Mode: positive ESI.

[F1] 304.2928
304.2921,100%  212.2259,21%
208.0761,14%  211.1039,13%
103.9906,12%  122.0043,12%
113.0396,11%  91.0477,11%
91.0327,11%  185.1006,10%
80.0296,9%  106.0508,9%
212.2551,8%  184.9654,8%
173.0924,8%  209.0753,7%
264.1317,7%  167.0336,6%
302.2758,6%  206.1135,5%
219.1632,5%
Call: No confident match or formula. Observed at 742 s.

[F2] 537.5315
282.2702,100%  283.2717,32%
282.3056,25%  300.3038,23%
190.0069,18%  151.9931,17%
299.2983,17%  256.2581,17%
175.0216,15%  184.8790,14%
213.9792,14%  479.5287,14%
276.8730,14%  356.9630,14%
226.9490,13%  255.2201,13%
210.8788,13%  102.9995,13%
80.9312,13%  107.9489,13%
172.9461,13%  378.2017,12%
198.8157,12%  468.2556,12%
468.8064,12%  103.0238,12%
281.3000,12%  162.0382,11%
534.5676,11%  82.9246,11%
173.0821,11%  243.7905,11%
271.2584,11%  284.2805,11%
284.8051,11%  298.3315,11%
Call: Best ion formula, uncertain: C34H69N2O2+. This scan alone may not settle the call. Some main peaks are unassigned, so the spectrum may be mixed. Observed at 716 s.

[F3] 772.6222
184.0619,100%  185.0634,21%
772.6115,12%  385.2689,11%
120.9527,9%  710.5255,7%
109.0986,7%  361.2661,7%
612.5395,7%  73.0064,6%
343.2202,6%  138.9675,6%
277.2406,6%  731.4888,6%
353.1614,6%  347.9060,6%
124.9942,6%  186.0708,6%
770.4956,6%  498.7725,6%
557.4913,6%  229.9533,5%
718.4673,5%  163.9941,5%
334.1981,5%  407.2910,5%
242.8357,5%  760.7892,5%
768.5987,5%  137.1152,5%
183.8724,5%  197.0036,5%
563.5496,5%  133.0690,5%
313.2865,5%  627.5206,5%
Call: Best ion formula, uncertain: C44H87NO7P+. This scan alone may not settle the call. Observed at 610 s.

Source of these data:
Species: Homo sapiens
Instrument: maXis
Method: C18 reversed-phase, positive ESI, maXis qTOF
Material: sputum
Project: Cross Sectional CF Sputum Samples
